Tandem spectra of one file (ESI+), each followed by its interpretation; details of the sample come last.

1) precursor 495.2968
100.0761 4 C5H10NO+
112.1119 7 C7H14N+
129.1381 4 C7H17N2+
155.1175 11 C8H15N2O+
225.0911 8 C15H13O2+
253.0864 3 C16H13O3+
350.1750 5 C22H24NO3+
421.2131 11 C25H29N2O4+
452.2539 10 C26H34N3O4+
466.2697 30 C27H36N3O4+
467.2722 10
478.2706 13 C28H36N3O4+
479.2734 4
495.2963 100 C28H39N4O4+ (precursor)
-> Ion C28H39N4O4+, likely [M+H]+ of C28H38N4O4; structure open. RT = 183 s.
Ranked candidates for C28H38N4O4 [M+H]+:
  0.17 O=C1CC2NCCCNCCCCN(CCCN1)C(=O)CCc1ccc(O)c(c1)Oc1ccc2cc1 (in silico)
  0.83 none of these

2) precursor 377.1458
84.0808 10 C5H10N+
86.0971 11 C5H12N+
110.0717 9 C5H8N3+
120.0810 19 C8H10N+
129.1020 11 C6H13N2O+
136.0750 6 C8H10NO+
141.1017 7 C7H13N2O+
172.0879 24 C10H10N3+
200.0833 7
216.0751 8
243.0876 100
244.0888 15
359.1320 6
377.1463 25 C17H21N4O6+ (precursor)
-> Likely Riboflavin, Cc1cc2nc3c(=O)[nH]c(=O)nc-3n(CC(O)C(O)C(O)CO)c2cc1C (C17H20N4O6, [M+H]+). RT = 184 s.
Ranked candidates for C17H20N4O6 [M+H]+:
  0.86 Riboflavin, Cc1cc2nc3c(=O)[nH]c(=O)nc-3n(CC(O)C(O)C(O)CO)c2cc1C
  0.14 none of these

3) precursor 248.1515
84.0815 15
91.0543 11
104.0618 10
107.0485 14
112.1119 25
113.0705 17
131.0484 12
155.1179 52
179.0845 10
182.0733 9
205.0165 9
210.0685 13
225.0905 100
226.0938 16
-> Low-mass fragments fit 113.0705 C5H9N2O+, 112.1119 C7H14N+, 84.0815 C5H10N+. Often a marker: 84.0815 (lysine or pipecolate immonium); isomers are possible. RT = 187 s

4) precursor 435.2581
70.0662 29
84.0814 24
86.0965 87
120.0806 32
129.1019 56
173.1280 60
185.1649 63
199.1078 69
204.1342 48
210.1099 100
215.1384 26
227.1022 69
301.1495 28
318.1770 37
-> Low-mass fragments fit 120.0806 C8H10N+, 86.0965 C5H12N+, 84.0814 C5H10N+, 70.0662 C4H8N+. Often a marker: 120.0806 (phenylalanine immonium), 86.0965 (leucine or isoleucine immonium), 84.0814 (lysine or pipecolate immonium); isomers are possible. RT = 187 s

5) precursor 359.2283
84.0805 10 C5H10N+
86.0968 81 C5H12N+
87.0564 9 C3H7N2O+
98.0241 13 C4H4NO2+
120.0808 10 C8H10N+
132.1015 17 C6H14NO2+
138.0911 12 C8H12NO+
140.0704 9 C7H10NO2+
141.1019 54 C7H13N2O+
155.1173 100 C8H15N2O+
166.0866 11 C9H12NO2+
183.1124 37 C9H15N2O2+
200.1391 98 C9H18N3O2+
201.1226 25 C9H17N2O3+
-> [M+H]+ of C16H30N4O5; a weak lead is Asn-Ile-Leu, CCC(C)C(NC(=O)C(N)CC(N)=O)C(=O)NC(CC(C)C)C(=O)O or something close to it. Class: Polypeptides. RT = 190 s

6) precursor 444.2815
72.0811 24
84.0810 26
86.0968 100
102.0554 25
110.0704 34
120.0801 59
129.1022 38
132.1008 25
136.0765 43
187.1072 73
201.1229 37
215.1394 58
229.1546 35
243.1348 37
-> Low-mass fragments fit 136.0765 C8H10NO+, 102.0554 C4H8NO2+, 86.0968 C5H12N+, 84.0810 C5H10N+, 72.0811 C4H10N+. Often a marker: 136.0765 (tyrosine immonium), 86.0968 (leucine or isoleucine immonium), 84.0810 (lysine or pipecolate immonium); isomers are possible. RT = 192 s

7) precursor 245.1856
72.0814 67 C4H10N+
84.0813 25 C5H10N+
86.0963 100 C5H12N+
111.0433 11 C6H7O2+
118.0401 17
119.0853 21 C9H11+
133.1016 18 C10H13+
145.0280 15
146.0358 47
146.1170 57 C7H16NO2+
147.1205 14
155.1159 33
168.1388 24 C10H18NO+
243.1476 16
-> Tentative composition C12H25N2O3+. RT = 194 s

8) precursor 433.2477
70.0665 25
84.0817 23 C5H10N+
86.0967 100 C5H12N+
116.0705 35 C5H10NO2+
120.0814 51 C8H10N+
129.1019 24 C6H13N2O+
157.1337 21 C8H17N2O+
159.0816 24 C11H11O+
161.0921 20 C6H13N2O3+
171.0768 23 C7H11N2O3+
173.1273 36 C8H17N2O2+
177.0536 25
197.1281 19 C10H17N2O2+
201.1241 36 C9H17N2O3+
-> Tentative composition C19H37N4O5S+. A better scan would help confirm this. RT = 196 s

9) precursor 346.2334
74.0606 15 C3H8NO+
84.0803 9 C5H10N+
86.0968 100 C5H12N+
110.0708 13 C5H8N3+
120.0808 17 C8H10N+
129.1039 7
132.1010 18 C6H14NO2+
142.1212 21
152.1058 9
187.1441 40 C9H19N2O2+
199.1787 11
215.1384 18 C10H19N2O3+
231.1676 7
233.1478 31
-> [M+H]+ of C16H31N3O5; a weak lead is Thr-Leu-Ile, CCC(C)C(NC(=O)C(CC(C)C)NC(=O)C(N)C(C)O)C(=O)O or something close to it. RT = 196 s

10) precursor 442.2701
72.0809 6 C4H10N+
86.0970 4
107.0493 12 C7H7O+
149.0595 5 C9H9O2+
205.1331 15 C12H17N2O+
206.1173 100 C12H16NO2+
207.1205 15
220.1325 7 C13H18NO2+
223.1433 3
276.2067 9 C16H26N3O+
277.1918 12 C16H25N2O2+
294.2169 8 C16H28N3O2+
425.2434 6 C25H33N2O4+
442.2697 21 C25H36N3O4+ (precursor)
-> Ion C25H36N3O4+, likely [M+H]+ of C25H35N3O4; structure open. RT = 198 s.
Ranked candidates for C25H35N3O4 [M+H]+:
  0.11 NCCCCN(CCCNC(=O)CCc1ccc(O)cc1)C(=O)CCc1ccc(O)cc1 (in silico)
  0.05 O=C(CCc1ccc(O)cc1)NCCCCNCCCNC(=O)CCc1ccc(O)cc1 (in silico)
  0.84 none of these

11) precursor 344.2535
70.0660 14 C4H8N+
72.0817 17 C4H10N+
84.0804 8 C5H10N+
86.0968 100 C5H12N+
87.1000 5
110.0699 11
120.0808 6 C8H10N+
129.1013 5 C6H13N2O+
183.1493 5 C10H19N2O+
185.1637 62 C10H21N2O+
229.1541 28 C11H21N2O3+
237.1340 8
245.1854 7 C12H25N2O3+
310.2353 6
-> [M+H]+ of C17H33N3O4; a weak lead is Val-Leu-Ile, CCC(C)C(NC(=O)C(CC(C)C)NC(=O)C(N)C(C)C)C(=O)O or something close to it. Class: Polypeptides. RT = 198 s.
Ranked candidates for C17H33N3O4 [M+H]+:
  0.06 Val-Ile-Ile, CCC(C)C(NC(=O)C(NC(=O)C(N)C(C)C)C(C)CC)C(=O)O
  0.04 Val-Ile-Leu, CCC(C)C(NC(=O)C(N)C(C)C)C(=O)NC(CC(C)C)C(=O)O
  0.03 Val-Leu-Ile, CCC(C)C(NC(=O)C(CC(C)C)NC(=O)C(N)C(C)C)C(=O)O
  0.87 none of these

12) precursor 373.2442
84.0809 10 C5H10N+
86.0964 100 C5H12N+
102.0551 13 C4H8NO2+
110.0706 10 C5H8N3+
116.0695 22
120.0806 44 C8H10N+
129.1018 9 C6H13N2O+
130.0864 9 C6H12NO2+
132.1006 24
143.1174 20 C7H15N2O+
157.1334 34 C8H17N2O+
197.1295 26 C10H17N2O2+
215.1385 28 C10H19N2O3+
243.1349 22 C11H19N2O4+
-> Ion C17H33N4O5+, likely [M+H]+ of C17H32N4O5; structure open. A better scan would help confirm this. RT = 198 s

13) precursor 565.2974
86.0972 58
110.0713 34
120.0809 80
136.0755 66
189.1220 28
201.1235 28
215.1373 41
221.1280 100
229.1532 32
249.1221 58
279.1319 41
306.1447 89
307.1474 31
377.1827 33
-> Low-mass fragments fit 120.0809 C8H10N+, 86.0972 C5H12N+. Often a marker: 120.0809 (phenylalanine immonium), 86.0972 (leucine or isoleucine immonium); isomers are possible. RT = 199 s

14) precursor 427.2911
70.0657 14 C4H8N+
72.0810 5 C4H10N+
84.0819 4 C5H10N+
86.0968 19 C5H12N+
110.0709 7 C5H8N3+
116.0697 5 C5H10NO2+
120.0815 6 C8H10N+
129.1029 5 C6H13N2O+
136.0747 5
169.1321 7
185.1642 17 C10H21N2O+
215.1386 100 C10H19N2O3+
216.1423 11
229.1538 9 C11H21N2O3+
-> Ion C21H39N4O5+, likely [M+H]+ of C21H38N4O5; structure open. A better scan would help confirm this. RT = 199 s.
Ranked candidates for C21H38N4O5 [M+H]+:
  0.12 CC(C)CC(NC(=O)C(N)C(C)C)C(=O)N1CCCC1C(=O)NC(C(=O)O)C(C)C
  0.05 CCC(C)C(NC(=O)C(N)C(C)C)C(=O)N1CCCC1C(=O)NC(C(=O)O)C(C)C (in silico)
  0.83 none of these

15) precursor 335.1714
70.0667 14
84.0815 20 C5H10N+
86.0959 21 C5H12N+
110.0712 20 C5H8N3+
112.0872 7 C5H10N3+
120.0806 100 C8H10N+
121.0837 16
129.1020 12 C6H13N2O+
130.0851 9
136.0754 14 C8H10NO+
159.0910 10 C10H11N2+
175.1229 9 C11H15N2+
177.0995 20
228.0493 9
-> Ion C16H23N4O4+, likely [M+H]+ of C16H22N4O4; structure open. A better scan would help confirm this. RT = 201 s.
Ranked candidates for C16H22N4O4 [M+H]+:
  0.11 COc1cc(C=CC(=O)NC2CCCN2C(=N)N)cc(OC)c1O (in silico)
  0.89 none of these

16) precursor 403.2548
70.0656 20 C4H8N+
86.0965 46 C5H12N+
120.0804 47 C8H10N+
129.1022 30 C6H13N2O+
130.0652 56 C9H8N+
132.0796 22
143.1187 64 C7H15N2O+
159.0913 100 C10H11N2+
170.0615 20
173.1290 22 C8H17N2O2+
187.1446 31 C9H19N2O2+
201.1226 19 C9H17N2O3+
233.1492 18 C10H21N2O4+
401.2159 19
-> Ion C18H35N4O6+, likely [M+H]+ of C18H34N4O6; structure open. A better scan would help confirm this. RT = 202 s

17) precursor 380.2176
86.0960 100 C5H12N+
101.0715 26 C4H9N2O+
110.0713 86 C5H8N3+
120.0809 100 C8H10N+
129.1030 33 C6H13N2O+
136.0639 25 C7H8N2O+•
159.0911 24 C10H11N2+
166.0849 49
175.1198 26
187.1435 92 C9H19N2O2+
201.1221 26 C9H17N2O3+
275.1953 27 C13H27N2O4+
289.2034 63 C18H27NO2+•
290.2047 42
-> Ion C19H30N3O5+, likely [M+H]+ of C19H29N3O5; structure open. RT = 203 s.
Ranked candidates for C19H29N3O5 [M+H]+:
  0.15 Thr-Leu-Phe, CC(C)CC(NC(=O)C(N)C(C)O)C(=O)NC(Cc1ccccc1)C(=O)O
  0.09 Leu-Thr-Phe, CC(C)CC(N)C(=O)NC(C(=O)NC(Cc1ccccc1)C(=O)O)C(C)O
  0.05 Leu-Phe-Thr, CC(C)CC(N)C(=O)NC(Cc1ccccc1)C(=O)NC(C(=O)O)C(C)O
  0.03 CC(C)CC(N)C(=O)NC(CCO)C(=O)NC(Cc1ccccc1)C(=O)O (in silico)
  0.68 none of these

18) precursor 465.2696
86.0963 34 C5H12N+
110.0714 16 C5H8N3+
120.0808 63 C8H10N+
129.1009 19
136.0755 100 C8H10NO+
159.0918 19 C10H11N2+
173.1281 20 C8H17N2O2+
187.1439 34 C9H19N2O2+
207.1119 63 C11H15N2O2+
215.1382 28 C10H19N2O3+
229.1563 20 C11H21N2O3+
235.1081 33 C12H15N2O3+
263.1374 22 C14H19N2O3+
283.1399 16 C12H19N4O4+
-> Ion C23H37N4O6+, likely [M+H]+ of C23H36N4O6; structure open. A better scan would help confirm this. RT = 204 s

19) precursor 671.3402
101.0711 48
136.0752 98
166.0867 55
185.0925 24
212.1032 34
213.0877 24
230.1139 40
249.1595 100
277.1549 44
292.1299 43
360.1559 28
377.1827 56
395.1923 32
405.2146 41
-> Candidate ion formulas, none certain: C32H51N2O13+ 0.14. Low-mass fragments fit 101.0711 C4H9N2O+. RT = 205 s

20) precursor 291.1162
118.0652 7 C8H8N+
130.0653 19 C9H8N+
144.0805 77 C10H10N+
145.0844 7
146.0596 28 C9H8NO+
150.0555 6 C8H8NO2+
155.0731 13 C11H9N+•
156.0805 18 C11H10N+
168.0796 17
169.0868 6
170.0957 100 C12H12N+
171.0995 9
182.0952 8 C13H12N+
188.0704 19 C11H10NO2+
-> Ion C15H19N2O2S+, likely [M+H]+ of C15H18N2O2S; structure open. RT = 205 s.
Ranked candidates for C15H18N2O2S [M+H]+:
  0.18 CSCCC1NC(C(=O)O)Cc2c1[nH]c1ccccc21 (in silico)
  0.82 none of these

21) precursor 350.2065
84.0820 15
86.0964 100 C5H12N+
110.0710 35 C5H8N3+
116.0704 11 C5H10NO2+
120.0802 88 C8H10N+
129.1037 12
130.0646 13 C9H8N+
132.0806 12 C9H10N+
149.0594 12 C9H9O2+
157.1329 70 C8H17N2O+
166.0862 33 C9H12NO2+
167.0894 18
201.1264 13
238.0695 27
-> Tentative composition C18H28N3O4+. RT = 205 s.
Ranked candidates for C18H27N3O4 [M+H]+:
  0.20 Leu-Ala-Phe, CC(C)CC(N)C(=O)NC(C)C(=O)NC(Cc1ccccc1)C(=O)O
  0.11 Ala-Leu-Phe, CC(C)CC(NC(=O)C(C)N)C(=O)NC(Cc1ccccc1)C(=O)O
  0.06 Ile-Ala-Phe, CCC(C)C(N)C(=O)NC(C)C(=O)NC(Cc1ccccc1)C(=O)O
  0.04 Ala-Ile-Phe, CCC(C)C(NC(=O)C(C)N)C(=O)NC(Cc1ccccc1)C(=O)O
  0.59 none of these

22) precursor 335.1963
86.0965 60 C5H12N+
110.0700 21
119.0738 22 C8H9N+•
120.0802 91 C8H10N+
130.0662 20 C9H8N+
136.0761 19 C8H10NO+
143.1178 100 C7H15N2O+
150.0907 29 C9H12NO+
158.0958 35 C11H12N+
176.1065 90 C11H14NO+
207.0648 19 C11H11O4+
222.1480 34 C13H20NO2+
240.1594 36 C13H22NO3+
288.1619 23
-> Tentative composition C18H27N2O4+. RT = 206 s.
Ranked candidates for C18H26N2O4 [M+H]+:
  0.07 CCC(=O)c1ccc(CC(N)C(=O)NC(CC(C)C)C(=O)O)cc1
  0.06 COC(=O)C(Cc1ccccc1)NC(=O)C(CC(C)C)NC(C)=O
  0.87 none of these

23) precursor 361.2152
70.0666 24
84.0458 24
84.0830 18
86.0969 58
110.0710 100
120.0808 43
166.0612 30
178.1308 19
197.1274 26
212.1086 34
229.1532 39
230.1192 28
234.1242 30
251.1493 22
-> Low-mass fragments fit 120.0808 C8H10N+, 86.0969 C5H12N+. Often a marker: 120.0808 (phenylalanine immonium), 86.0969 (leucine or isoleucine immonium); isomers are possible. RT = 207 s

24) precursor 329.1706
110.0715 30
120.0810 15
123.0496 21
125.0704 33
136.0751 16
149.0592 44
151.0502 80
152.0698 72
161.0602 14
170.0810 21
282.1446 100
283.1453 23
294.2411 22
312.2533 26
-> Candidate ion formulas, none certain: C15H25N2O6+ 0.26. Low-mass fragments fit 120.0810 C8H10N+. RT = 207 s

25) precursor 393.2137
70.0663 9
86.0965 30 C5H12N+
104.0547 9
110.0709 14 C5H8N3+
120.0804 100 C8H10N+
130.0645 17 C9H8N+
136.0757 10 C8H10NO+
141.1015 9 C7H13N2O+
143.1191 19 C7H15N2O+
156.1025 20 C8H14NO2+
175.0849 10
187.0900 8
201.1236 49 C9H17N2O3+
234.1192 16
-> [M+H]+ of C19H28N4O5; a weak lead is Leu-Asn-Phe, CC(C)CC(N)C(=O)NC(CC(N)=O)C(=O)NC(Cc1ccccc1)C(=O)O or something close to it. RT = 207 s

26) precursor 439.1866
86.0967 16 C5H12N+
120.0806 21 C8H10N+
129.1030 19 C6H13N2O+
147.0438 18 C9H7O2+
173.1281 21 C8H17N2O2+
201.0544 100 C12H9O3+
215.1391 23 C10H19N2O3+
256.0600 59 C14H10NO4+
291.0647 16 C18H11O4+
298.1070 16 C17H16NO4+
323.0919 80 C19H15O5+
324.0950 21
422.1597 31 C24H24NO6+
439.1856 23 C24H27N2O6+ (precursor)
-> Ion C24H27N2O6+, likely [M+H]+ of C24H26N2O6; structure open. RT = 208 s

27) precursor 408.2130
84.0806 10 C5H10N+
86.0972 33 C5H12N+
102.0559 10 C4H8NO2+
110.0712 17 C5H8N3+
120.0805 100 C8H10N+
121.0834 13
129.1019 21 C6H13N2O+
130.0641 10 C9H8N+
136.0755 55 C8H10NO+
159.0910 26 C10H11N2+
166.0858 23 C9H12NO2+
197.1288 18 C10H17N2O2+
215.1379 32 C10H19N2O3+
249.1591 11 C14H21N2O2+
-> Ion C20H30N3O6+, likely [M+H]+ of C20H29N3O6; structure open. RT = 209 s.
Ranked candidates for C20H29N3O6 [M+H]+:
  0.15 Glu-Ile-Phe, CCC(C)C(NC(=O)C(N)CCC(=O)O)C(=O)NC(Cc1ccccc1)C(=O)O
  0.12 Glu-Leu-Phe, CC(C)CC(NC(=O)C(N)CCC(=O)O)C(=O)NC(Cc1ccccc1)C(=O)O
  0.73 none of these

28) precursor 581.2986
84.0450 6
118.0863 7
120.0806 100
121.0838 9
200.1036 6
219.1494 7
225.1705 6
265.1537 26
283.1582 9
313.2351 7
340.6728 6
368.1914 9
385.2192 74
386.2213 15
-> Low-mass fragments fit 120.0806 C8H10N+, 118.0863 C5H12NO2+, 84.0450 C4H6NO+. Often a marker: 120.0806 (phenylalanine immonium); isomers are possible. RT = 209 s

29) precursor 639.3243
116.0705 31 C5H10NO2+
120.0807 30 C8H10N+
218.1017 24 C9H16NO5+
236.1127 26 C9H18NO6+
263.1385 100 C14H19N2O3+
265.1541 40 C14H21N2O3+
279.1337 32 C14H19N2O4+
293.1491 36 C15H21N2O4+
295.1649 65 C15H23N2O4+
313.1757 60 C15H25N2O5+
323.1602 48 C16H23N2O5+
331.1862 41 C15H27N2O6+
341.1703 30 C16H25N2O6+
440.2179 26
-> Tentative composition C30H47N4O11+. RT = 210 s.
Ranked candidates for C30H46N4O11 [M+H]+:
  0.14 CC(C)CC(NC(=O)C(NCC(=O)C(O)C(O)C(O)CO)C(C)O)C(=O)NC(Cc1ccccc1)C(=O)N1CCCC1C(=O)O (in silico)
  0.86 none of these

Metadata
Organism: Mus musculus
Mass spectrometer: maXis
Preparation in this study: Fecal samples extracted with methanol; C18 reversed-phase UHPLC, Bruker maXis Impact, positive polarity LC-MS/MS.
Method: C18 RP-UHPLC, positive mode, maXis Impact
Extract: methanol
Material: feces
Project: SEED Mouse Fecal
